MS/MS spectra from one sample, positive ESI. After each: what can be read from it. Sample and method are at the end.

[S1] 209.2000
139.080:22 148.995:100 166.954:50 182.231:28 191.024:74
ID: Likely siloxane background ion. A better scan would help confirm this. Confidence 0.86. tR 30.4 min.

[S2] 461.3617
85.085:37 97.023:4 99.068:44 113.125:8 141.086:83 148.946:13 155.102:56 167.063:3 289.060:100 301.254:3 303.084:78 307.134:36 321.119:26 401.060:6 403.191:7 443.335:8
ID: Tentative composition C29H49O4+. Another ion of the same compound would help confirm this. Some main peaks are unassigned, so the spectrum may be mixed. tR 30.1 min.

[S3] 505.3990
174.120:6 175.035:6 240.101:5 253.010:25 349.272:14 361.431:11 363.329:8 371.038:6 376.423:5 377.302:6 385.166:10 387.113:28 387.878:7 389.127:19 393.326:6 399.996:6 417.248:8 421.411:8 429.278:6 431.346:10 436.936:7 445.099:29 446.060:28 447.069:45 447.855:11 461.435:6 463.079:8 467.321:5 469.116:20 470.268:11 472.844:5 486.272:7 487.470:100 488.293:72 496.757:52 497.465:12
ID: Tentative composition C30H53N2O4+. A better scan would help confirm this. Some main peaks are unassigned, so the spectrum may be mixed. tR 30.7 min.

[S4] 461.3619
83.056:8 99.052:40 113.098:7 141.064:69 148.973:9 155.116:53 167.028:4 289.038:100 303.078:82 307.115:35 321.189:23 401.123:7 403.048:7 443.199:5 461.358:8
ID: Tentative composition C29H49O4+. Another ion of the same compound would help confirm this. Some main peaks are unassigned, so the spectrum may be mixed. tR 31.2 min.

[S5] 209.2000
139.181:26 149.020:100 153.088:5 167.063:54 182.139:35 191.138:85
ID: Tentative composition C13H25N2+. A better scan would help confirm this. Some main peaks are unassigned, so the spectrum may be mixed. tR 29.6 min.

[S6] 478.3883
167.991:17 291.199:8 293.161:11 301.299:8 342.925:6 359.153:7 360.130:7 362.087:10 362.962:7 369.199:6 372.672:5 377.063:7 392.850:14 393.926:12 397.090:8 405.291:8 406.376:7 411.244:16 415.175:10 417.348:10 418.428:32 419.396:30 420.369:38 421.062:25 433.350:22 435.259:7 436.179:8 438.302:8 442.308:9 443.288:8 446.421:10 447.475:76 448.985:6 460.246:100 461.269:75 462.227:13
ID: Tentative composition C29H52NO4+. A better scan would help confirm this. Some main peaks are unassigned, so the spectrum may be mixed. tR 31.3 min.

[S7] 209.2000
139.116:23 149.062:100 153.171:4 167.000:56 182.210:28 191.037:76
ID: Tentative composition C13H25N2+. A better scan would help confirm this. Some main peaks are unassigned, so the spectrum may be mixed. tR 29.8 min.

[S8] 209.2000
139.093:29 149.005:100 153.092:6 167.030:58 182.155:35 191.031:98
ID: Likely siloxane background ion. A better scan would help confirm this. Confidence 0.93. tR 30.9 min.

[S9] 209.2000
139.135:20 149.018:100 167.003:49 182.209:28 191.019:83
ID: Likely siloxane background ion. A better scan would help confirm this. Confidence 0.93. tR 30.7 min.

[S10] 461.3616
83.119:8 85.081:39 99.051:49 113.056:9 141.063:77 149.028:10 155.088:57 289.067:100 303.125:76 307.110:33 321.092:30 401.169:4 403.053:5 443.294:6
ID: Tentative composition C29H49O4+. Another ion of the same compound would help confirm this. Some main peaks are unassigned, so the spectrum may be mixed. tR 29.8 min.

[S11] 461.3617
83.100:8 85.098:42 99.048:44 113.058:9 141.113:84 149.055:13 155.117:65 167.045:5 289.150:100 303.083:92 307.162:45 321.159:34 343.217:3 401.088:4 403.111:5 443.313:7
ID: Tentative composition C29H49O4+. Another ion of the same compound would help confirm this. Some main peaks are unassigned, so the spectrum may be mixed. tR 30.9 min.

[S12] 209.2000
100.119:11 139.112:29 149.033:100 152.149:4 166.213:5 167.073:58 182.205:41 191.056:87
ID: Likely siloxane background ion. A better scan would help confirm this. Confidence 0.93. tR 31.2 min.

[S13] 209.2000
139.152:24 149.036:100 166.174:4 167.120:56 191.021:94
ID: Likely siloxane background ion. A better scan would help confirm this. Confidence 0.88. tR 30.2 min.

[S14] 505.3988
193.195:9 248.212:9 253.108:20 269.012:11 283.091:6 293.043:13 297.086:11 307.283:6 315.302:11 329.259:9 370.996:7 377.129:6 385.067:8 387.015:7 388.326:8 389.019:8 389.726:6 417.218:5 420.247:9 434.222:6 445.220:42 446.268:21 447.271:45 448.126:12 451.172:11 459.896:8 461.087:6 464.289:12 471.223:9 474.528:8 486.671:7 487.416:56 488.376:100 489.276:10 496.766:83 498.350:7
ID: Tentative composition C30H53N2O4+. A better scan would help confirm this. tR 29.2 min.

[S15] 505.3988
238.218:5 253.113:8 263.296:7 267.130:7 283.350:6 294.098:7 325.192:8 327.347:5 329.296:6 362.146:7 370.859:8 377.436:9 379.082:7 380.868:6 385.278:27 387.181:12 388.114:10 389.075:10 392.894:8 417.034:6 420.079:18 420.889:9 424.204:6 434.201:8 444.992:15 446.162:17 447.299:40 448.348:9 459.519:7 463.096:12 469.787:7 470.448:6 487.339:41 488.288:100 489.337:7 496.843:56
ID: Tentative composition C30H53N2O4+. A better scan would help confirm this. Some main peaks are unassigned, so the spectrum may be mixed. tR 30.0 min.

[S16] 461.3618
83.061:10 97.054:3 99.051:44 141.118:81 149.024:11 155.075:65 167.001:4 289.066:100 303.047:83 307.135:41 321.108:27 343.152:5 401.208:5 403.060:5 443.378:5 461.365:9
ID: Tentative composition C29H49O4+. Another ion of the same compound would help confirm this. Some main peaks are unassigned, so the spectrum may be mixed. tR 30.7 min.

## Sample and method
Species: Homo sapiens
Mass spectrometer: LTQ Velos ETD
Study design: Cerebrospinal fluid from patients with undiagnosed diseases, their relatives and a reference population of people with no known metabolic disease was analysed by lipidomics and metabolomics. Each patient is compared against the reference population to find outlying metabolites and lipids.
Method: LC-MS/MS lipidomics, positive mode
Clinical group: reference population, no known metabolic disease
Material: cerebrospinal fluid
Data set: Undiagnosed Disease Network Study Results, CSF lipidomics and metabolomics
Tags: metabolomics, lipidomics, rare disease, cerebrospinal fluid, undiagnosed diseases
